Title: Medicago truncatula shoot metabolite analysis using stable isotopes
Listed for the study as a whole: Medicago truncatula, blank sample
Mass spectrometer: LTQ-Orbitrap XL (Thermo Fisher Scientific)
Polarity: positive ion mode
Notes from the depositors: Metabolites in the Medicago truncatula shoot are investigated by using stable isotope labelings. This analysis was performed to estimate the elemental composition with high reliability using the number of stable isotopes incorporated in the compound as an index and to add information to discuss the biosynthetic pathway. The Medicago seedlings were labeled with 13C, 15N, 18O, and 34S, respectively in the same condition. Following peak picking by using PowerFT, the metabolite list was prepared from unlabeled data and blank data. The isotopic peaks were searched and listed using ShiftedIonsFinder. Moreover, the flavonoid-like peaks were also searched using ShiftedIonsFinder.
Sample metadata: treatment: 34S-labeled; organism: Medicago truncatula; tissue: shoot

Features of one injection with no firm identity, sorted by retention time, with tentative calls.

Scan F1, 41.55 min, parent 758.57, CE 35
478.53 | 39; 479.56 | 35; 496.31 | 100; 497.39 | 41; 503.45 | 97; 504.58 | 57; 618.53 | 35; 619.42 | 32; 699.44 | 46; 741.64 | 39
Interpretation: Ion formula probably C42H81NO8P+. The call may need more than this one scan.

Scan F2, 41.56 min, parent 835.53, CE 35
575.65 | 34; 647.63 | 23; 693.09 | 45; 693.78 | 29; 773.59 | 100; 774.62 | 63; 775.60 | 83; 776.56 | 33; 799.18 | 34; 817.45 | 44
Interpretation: Ion formula probably C43H80O13P+. The call may need more than this one scan.

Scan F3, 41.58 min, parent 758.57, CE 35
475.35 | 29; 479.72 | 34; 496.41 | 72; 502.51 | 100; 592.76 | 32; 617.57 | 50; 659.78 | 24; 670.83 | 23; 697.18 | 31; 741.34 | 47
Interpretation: Ion formula probably C42H81NO8P+. The call may need more than this one scan.

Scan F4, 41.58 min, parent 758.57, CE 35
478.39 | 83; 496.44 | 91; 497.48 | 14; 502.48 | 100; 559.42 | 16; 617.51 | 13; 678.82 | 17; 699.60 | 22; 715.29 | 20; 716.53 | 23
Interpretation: Ion formula probably C42H81NO8P+. The call may need more than this one scan.

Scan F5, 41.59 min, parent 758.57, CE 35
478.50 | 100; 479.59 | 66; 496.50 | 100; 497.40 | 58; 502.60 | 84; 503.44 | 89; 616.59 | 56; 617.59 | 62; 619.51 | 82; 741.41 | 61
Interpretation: Ion formula probably C42H81NO8P+. The call may need more than this one scan.

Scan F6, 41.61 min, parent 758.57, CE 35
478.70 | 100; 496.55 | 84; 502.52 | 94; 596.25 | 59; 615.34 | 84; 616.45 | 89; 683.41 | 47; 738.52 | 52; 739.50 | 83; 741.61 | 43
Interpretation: Ion formula probably C42H81NO8P+. The call may need more than this one scan.

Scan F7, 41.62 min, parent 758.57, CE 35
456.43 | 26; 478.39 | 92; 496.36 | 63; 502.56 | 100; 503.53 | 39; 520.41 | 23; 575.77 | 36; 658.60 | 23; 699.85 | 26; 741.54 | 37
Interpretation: Ion formula probably C42H81NO8P+. The call may need more than this one scan.

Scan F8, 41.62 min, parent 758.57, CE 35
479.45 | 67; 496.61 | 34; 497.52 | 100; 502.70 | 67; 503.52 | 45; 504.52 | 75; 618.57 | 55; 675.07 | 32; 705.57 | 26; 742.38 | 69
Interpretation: Ion formula probably C42H81NO8P+. The call may need more than this one scan.

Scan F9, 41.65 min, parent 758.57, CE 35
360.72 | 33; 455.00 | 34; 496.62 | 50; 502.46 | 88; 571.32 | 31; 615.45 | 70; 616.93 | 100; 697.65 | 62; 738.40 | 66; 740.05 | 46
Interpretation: Ion formula probably C42H81NO8P+. The call may need more than this one scan.

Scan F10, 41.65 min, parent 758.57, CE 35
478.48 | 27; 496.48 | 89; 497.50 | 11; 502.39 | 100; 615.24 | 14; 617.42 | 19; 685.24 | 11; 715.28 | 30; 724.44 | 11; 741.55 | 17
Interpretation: Ion formula probably C42H81NO8P+. The call may need more than this one scan.

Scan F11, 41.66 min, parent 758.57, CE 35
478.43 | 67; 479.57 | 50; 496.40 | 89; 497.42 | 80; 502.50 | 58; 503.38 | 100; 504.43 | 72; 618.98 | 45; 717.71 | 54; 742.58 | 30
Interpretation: Ion formula probably C42H81NO8P+. The call may need more than this one scan.

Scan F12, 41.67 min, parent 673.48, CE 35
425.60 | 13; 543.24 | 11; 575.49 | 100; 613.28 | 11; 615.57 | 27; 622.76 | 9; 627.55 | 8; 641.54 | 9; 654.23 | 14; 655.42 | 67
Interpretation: Ion formula probably C37H70O8P+. The call may need more than this one scan.

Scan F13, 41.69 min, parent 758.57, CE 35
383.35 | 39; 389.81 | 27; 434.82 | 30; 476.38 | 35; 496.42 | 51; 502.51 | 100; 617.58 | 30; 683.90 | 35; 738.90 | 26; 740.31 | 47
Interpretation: Ion formula probably C42H81NO8P+. The call may need more than this one scan.

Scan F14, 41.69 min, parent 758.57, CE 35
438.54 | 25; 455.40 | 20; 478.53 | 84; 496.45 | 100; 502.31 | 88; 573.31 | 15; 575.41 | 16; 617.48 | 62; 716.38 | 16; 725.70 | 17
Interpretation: Ion formula probably C42H81NO8P+. The call may need more than this one scan.

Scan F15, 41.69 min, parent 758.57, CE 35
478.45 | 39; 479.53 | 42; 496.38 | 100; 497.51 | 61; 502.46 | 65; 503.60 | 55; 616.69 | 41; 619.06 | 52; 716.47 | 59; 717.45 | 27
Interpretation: Ion formula probably C42H81NO8P+. The call may need more than this one scan.
